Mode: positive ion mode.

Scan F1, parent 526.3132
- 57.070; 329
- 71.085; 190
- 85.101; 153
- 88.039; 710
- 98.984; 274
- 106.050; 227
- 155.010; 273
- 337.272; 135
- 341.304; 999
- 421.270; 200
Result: Tentatively the lipid LPS 18:0 (C24H48NO9P, [M+H]+). Confidence 0.69. tR 7.0 min.
Peaks: m/z 57.070 C4H9+; m/z 71.085 C5H11+; m/z 85.101 C6H13+; m/z 88.039 C3H6NO2+; m/z 98.984 H4O4P+; m/z 106.050 C3H8NO3+; m/z 155.010 C3H8O5P+; m/z 337.272 C21H37O3+; m/z 341.304 C21H41O3+; m/z 421.270 C21H42O6P+

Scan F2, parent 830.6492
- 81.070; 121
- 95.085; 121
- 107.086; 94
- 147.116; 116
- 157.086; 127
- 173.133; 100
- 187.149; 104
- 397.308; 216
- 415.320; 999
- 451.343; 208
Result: Low-mass fragments fit 173.133 C13H17+, 157.086 C8H13O3+, 147.116 C11H15+, 107.086 C8H11+, 95.085 C7H11+, 81.070 C6H9+. tR 6.9 min.

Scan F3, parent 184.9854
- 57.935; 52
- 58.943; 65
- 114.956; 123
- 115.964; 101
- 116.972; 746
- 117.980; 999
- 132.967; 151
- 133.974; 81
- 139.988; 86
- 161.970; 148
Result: Reads as inorganic or metal-containing ion. Confidence 0.80. tR 7.1 min.

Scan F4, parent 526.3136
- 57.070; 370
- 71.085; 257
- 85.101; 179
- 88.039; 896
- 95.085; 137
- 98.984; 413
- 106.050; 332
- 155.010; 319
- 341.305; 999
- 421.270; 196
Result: Tentatively the lipid LPS 18:0 (C24H48NO9P, [M+H]+). Confidence 0.70. tR 7.1 min.
Peaks: m/z 57.070 C4H9+; m/z 71.085 C5H11+; m/z 85.101 C6H13+; m/z 88.039 C3H6NO2+; m/z 95.085 C7H11+; m/z 98.984 H4O4P+; m/z 106.050 C3H8NO3+; m/z 155.010 C3H8O5P+; m/z 341.305 C21H41O3+; m/z 421.270 C21H42O6P+

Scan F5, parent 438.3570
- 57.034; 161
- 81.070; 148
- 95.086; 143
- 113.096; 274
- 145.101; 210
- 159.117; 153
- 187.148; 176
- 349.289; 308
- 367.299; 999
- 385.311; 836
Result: [M+NH4]+ of C26H44O4; a weak lead is CCC(=O)CCC(C)C1CCC2C3C(O)CC4CC(O)CCC4(C)C3CC(O)C12C or something close to it. Class: Steroids and steroid derivatives. Confidence 0.51. tR 6.8 min.
Peaks: m/z 57.034 C3H5O+; m/z 81.070 C6H9+; m/z 95.086 C7H11+; m/z 113.096 C7H13O+; m/z 187.148 C14H19+; m/z 349.289 C26H37+ loss of H11NO4; m/z 367.299 C26H39O+ loss of H9NO3; m/z 385.311 C26H41O2+ loss of 2 H2O + NH3
Structure candidates for C26H44O4 [M+NH4]+, most likely first: CCC(=O)CCC(C)C1CCC2C3C(O)CC4CC(O)CCC4(C)C3CC(O)C12C: 40%; CC(C=O)CC(C)C1CCC2C3C(O)C(C)C4CC(O)CCC4(C)C3CC(O)C12C: 7%; CC(=O)CCC(C)C1CCC2C3C(O)CC4(C)CC(O)CCC4(C)C3CC(O)C12C: 4%; CCC(=O)CCC(C)C1CCC2C3CC(O)C4CC(O)CCC4(C)C3CC(O)C12C: 4%; none of these: 45%

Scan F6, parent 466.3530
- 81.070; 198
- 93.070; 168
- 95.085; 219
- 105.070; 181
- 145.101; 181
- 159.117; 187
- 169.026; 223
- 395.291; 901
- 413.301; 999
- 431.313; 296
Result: C27H48NO5+; most likely C27H44O5 as [M+NH4]+. No structure assigned. tR 6.9 min.

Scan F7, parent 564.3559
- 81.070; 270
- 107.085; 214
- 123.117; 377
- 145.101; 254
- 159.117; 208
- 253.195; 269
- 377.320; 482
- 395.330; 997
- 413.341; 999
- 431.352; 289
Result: C28H54NO8S+; most likely C28H50O8S as [M+NH4]+. No structure assigned. Class: Steroids and steroid derivatives. Confidence 0.85. tR 7.1 min.
Peaks: m/z 81.070 C6H9+; m/z 107.085 C8H11+; m/z 123.117 C9H15+; m/z 253.195 C19H25+
Structure candidates for C28H50O8S [M+NH4]+, most likely first: CC(CCC(C)(O)C(C)(C)OS(=O)(=O)O)C1CCC2C3C(O)CC4CC(O)CCC4(C)C3CC(O)C12C (in silico): 13%; none of these: 87%

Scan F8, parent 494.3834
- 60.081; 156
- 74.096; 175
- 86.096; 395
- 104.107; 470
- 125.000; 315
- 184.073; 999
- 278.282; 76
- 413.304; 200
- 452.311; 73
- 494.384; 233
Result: Low-mass fragments fit 104.107 C5H14NO+, 86.096 C5H12N+, 74.096 C4H12N+, 60.081 C3H10N+. Often a marker: 104.107 (choline); isomers are possible. tR 7.1 min.

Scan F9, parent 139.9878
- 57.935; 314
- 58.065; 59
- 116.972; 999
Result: Reads as inorganic or metal-containing ion. This scan alone may not settle the call. Confidence 0.78. tR 6.9 min.

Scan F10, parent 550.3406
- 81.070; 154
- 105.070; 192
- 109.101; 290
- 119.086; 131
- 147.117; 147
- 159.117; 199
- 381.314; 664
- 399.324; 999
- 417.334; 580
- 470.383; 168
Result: The ion is C27H52NO8S+. Class: Steroids and steroid derivatives. Confidence 0.99. tR 7.1 min.
Peaks: m/z 81.070 C6H9+; m/z 105.070 C8H9+; m/z 109.101 C8H13+; m/z 119.086 C9H11+; m/z 147.117 C11H15+; m/z 470.383 C27H52NO5+ loss of SO3

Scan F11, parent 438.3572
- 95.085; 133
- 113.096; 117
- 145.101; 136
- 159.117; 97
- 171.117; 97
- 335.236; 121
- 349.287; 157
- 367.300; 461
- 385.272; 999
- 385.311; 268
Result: C26H48NO4+; most likely C26H44O4 as [M+NH4]+. No structure assigned. Class: Steroids and steroid derivatives. Confidence 0.92. tR 6.9 min.
Peaks: m/z 95.085 C7H11+; m/z 113.096 C7H13O+; m/z 171.117 C13H15+; m/z 349.287 C26H37+ loss of H11NO4; m/z 367.300 C26H39O+ loss of H9NO3; m/z 385.311 C26H41O2+ loss of 2 H2O + NH3
Structure candidates for C26H44O4 [M+NH4]+, most likely first: CCC(=O)CCC(C)C1CCC2C3C(O)CC4CC(O)CCC4(C)C3CC(O)C12C: 45%; CC(C=O)CC(C)C1CCC2C3C(O)C(C)C4CC(O)CCC4(C)C3CC(O)C12C: 4%; CC(=O)CCC(C)C1CCC2C3C(O)CC4(C)CC(O)CCC4(C)C3CC(O)C12C: 4%; none of these: 47%

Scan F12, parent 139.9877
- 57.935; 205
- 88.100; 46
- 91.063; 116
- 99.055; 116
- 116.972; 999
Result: Reads as inorganic or metal-containing ion. Confidence 0.80. tR 6.9 min.

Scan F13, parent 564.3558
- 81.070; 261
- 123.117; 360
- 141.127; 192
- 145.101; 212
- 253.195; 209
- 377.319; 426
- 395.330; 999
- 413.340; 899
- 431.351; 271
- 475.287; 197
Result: C28H54NO8S+; most likely C28H50O8S as [M+NH4]+. No structure assigned. Class: Steroids and steroid derivatives. Confidence 0.85. tR 6.9 min.
Peaks: m/z 81.070 C6H9+; m/z 123.117 C9H15+; m/z 141.127 C9H17O+; m/z 253.195 C19H25+; m/z 475.287 C28H43O4S+ loss of H11NO4
Structure candidates for C28H50O8S [M+NH4]+, most likely first: CC(CCC(C)(O)C(C)(C)OS(=O)(=O)O)C1CCC2C3C(O)CC4CC(O)CCC4(C)C3CC(O)C12C (in silico): 13%; none of these: 87%

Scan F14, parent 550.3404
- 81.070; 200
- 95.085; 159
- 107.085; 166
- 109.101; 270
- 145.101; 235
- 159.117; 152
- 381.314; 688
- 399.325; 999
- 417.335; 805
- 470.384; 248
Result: The ion is C27H52NO8S+. tR 6.9 min.

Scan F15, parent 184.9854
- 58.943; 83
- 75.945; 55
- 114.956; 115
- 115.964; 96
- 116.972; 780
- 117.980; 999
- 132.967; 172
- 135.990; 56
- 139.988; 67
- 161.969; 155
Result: Reads as inorganic or metal-containing ion. Confidence 0.80. tR 7.0 min.

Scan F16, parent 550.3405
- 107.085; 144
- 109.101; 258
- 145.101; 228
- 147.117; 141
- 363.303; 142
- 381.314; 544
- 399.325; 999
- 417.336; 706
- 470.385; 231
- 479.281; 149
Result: The ion is C27H52NO8S+. tR 7.0 min.

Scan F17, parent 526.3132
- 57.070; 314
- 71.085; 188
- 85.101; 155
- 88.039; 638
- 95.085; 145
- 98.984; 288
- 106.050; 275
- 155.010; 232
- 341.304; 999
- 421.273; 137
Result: Tentatively the lipid LPS 18:0 (C24H48NO9P, [M+H]+). Confidence 0.70. tR 7.1 min.
Peaks: m/z 57.070 C4H9+; m/z 71.085 C5H11+; m/z 85.101 C6H13+; m/z 88.039 C3H6NO2+; m/z 95.085 C7H11+; m/z 98.984 H4O4P+; m/z 106.050 C3H8NO3+; m/z 155.010 C3H8O5P+; m/z 341.304 C21H41O3+; m/z 421.273 C21H42O6P+

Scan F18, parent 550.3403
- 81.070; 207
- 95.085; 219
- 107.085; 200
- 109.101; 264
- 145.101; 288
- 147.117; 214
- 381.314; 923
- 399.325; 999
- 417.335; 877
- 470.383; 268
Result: The ion is C27H52NO8S+. Class: Steroids and steroid derivatives. Confidence 0.99. tR 6.9 min.
Peaks: m/z 81.070 C6H9+; m/z 95.085 C7H11+; m/z 107.085 C8H11+; m/z 109.101 C8H13+; m/z 147.117 C11H15+; m/z 470.383 C27H52NO5+ loss of SO3

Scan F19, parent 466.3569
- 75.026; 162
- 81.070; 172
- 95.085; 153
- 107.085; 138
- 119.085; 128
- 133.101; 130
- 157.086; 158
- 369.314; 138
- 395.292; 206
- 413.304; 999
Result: Low-mass fragments fit 119.085 C9H11+, 107.085 C8H11+, 95.085 C7H11+, 81.070 C6H9+. tR 7.0 min.

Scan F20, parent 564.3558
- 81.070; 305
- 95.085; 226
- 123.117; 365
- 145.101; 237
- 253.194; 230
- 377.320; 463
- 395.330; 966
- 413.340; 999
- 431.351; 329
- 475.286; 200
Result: C28H54NO8S+; most likely C28H50O8S as [M+NH4]+. No structure assigned. Class: Steroids and steroid derivatives. Confidence 0.85. tR 7.0 min.
Peaks: m/z 81.070 C6H9+; m/z 95.085 C7H11+; m/z 123.117 C9H15+; m/z 253.194 C19H25+; m/z 475.286 C28H43O4S+ loss of H11NO4
Structure candidates for C28H50O8S [M+NH4]+, most likely first: CC(CCC(C)(O)C(C)(C)OS(=O)(=O)O)C1CCC2C3C(O)CC4CC(O)CCC4(C)C3CC(O)C12C (in silico): 13%; none of these: 87%

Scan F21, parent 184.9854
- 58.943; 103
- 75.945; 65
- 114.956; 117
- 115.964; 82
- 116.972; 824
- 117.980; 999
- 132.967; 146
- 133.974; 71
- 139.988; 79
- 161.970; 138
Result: Reads as inorganic or metal-containing ion. Confidence 0.80. tR 7.0 min.

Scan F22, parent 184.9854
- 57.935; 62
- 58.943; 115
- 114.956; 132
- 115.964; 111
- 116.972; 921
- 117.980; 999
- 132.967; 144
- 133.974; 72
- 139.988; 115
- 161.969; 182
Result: Reads as inorganic or metal-containing ion. Confidence 0.80. tR 6.9 min.

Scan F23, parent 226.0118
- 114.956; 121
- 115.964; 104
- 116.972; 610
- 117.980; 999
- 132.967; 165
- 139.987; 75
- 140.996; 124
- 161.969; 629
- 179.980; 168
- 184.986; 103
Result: Reads as inorganic or metal-containing ion. Confidence 0.80. tR 7.1 min.

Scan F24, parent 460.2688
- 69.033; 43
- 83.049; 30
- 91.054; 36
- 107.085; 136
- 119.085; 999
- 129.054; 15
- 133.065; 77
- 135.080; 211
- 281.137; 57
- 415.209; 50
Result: Best ion formula, uncertain: C26H38NO6+. This scan alone may not settle the call. Confidence 0.70. tR 6.9 min.
Peaks: m/z 69.033 C4H5O+; m/z 107.085 C8H11+; m/z 119.085 C9H11+; m/z 133.065 C9H9O+; m/z 135.080 C9H11O+; m/z 281.137 C15H21O5+

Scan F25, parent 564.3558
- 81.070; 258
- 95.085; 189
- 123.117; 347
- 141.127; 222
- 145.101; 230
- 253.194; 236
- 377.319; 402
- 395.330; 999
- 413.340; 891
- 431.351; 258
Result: C28H54NO8S+; most likely C28H50O8S as [M+NH4]+. No structure assigned. Class: Steroids and steroid derivatives. Confidence 0.85. tR 7.1 min.
Peaks: m/z 81.070 C6H9+; m/z 95.085 C7H11+; m/z 123.117 C9H15+; m/z 141.127 C9H17O+; m/z 253.194 C19H25+
Structure candidates for C28H50O8S [M+NH4]+, most likely first: CC(CCC(C)(O)C(C)(C)OS(=O)(=O)O)C1CCC2C3C(O)CC4CC(O)CCC4(C)C3CC(O)C12C (in silico): 13%; none of these: 87%

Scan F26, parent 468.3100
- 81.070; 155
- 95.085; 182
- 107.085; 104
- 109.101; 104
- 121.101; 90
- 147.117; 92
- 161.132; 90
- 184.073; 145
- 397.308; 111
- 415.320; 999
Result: The ion is C22H47NO7P+. This scan alone may not settle the call. Much of the strong signal is not assigned to this ion. tR 6.8 min.

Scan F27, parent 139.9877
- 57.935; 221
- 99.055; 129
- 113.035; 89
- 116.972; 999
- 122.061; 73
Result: Reads as inorganic or metal-containing ion. Confidence 0.80. tR 7.1 min.

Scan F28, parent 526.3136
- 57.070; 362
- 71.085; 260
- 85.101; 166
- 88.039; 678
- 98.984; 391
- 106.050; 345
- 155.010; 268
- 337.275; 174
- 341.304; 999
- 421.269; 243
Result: Tentatively the lipid LPS 18:0 (C24H48NO9P, [M+H]+). Confidence 0.68. tR 6.9 min.
Peaks: m/z 57.070 C4H9+; m/z 71.085 C5H11+; m/z 85.101 C6H13+; m/z 88.039 C3H6NO2+; m/z 98.984 H4O4P+; m/z 106.050 C3H8NO3+; m/z 155.010 C3H8O5P+; m/z 337.275 C21H37O3+; m/z 341.304 C21H41O3+

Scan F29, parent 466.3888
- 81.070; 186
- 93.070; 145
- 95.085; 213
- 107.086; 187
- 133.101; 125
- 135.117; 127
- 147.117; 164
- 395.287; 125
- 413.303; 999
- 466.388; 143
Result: C28H52NO4+; most likely C28H48O4 as [M+NH4]+. No structure assigned. Class: Steroids and steroid derivatives. This scan alone may not settle the call. Confidence 0.77. tR 7.1 min.
Peaks: m/z 81.070 C6H9+; m/z 93.070 C7H9+; m/z 95.085 C7H11+; m/z 107.086 C8H11+; m/z 135.117 C10H15+; m/z 147.117 C11H15+; m/z 466.388 precursor

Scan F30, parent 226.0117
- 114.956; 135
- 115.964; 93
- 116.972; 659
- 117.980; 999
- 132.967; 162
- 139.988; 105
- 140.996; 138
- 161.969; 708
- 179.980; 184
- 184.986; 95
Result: Reads as inorganic or metal-containing ion. Confidence 0.80. tR 7.0 min.

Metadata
Sample origin: Mus musculus
Instrument: Q Exactive
This injection: material: gallbladder; genotype: Baat knockout; extract: 70% methanol
Study: BAAT knockout mouse metabolome
Keywords: Mouse, bile acid, BAAT
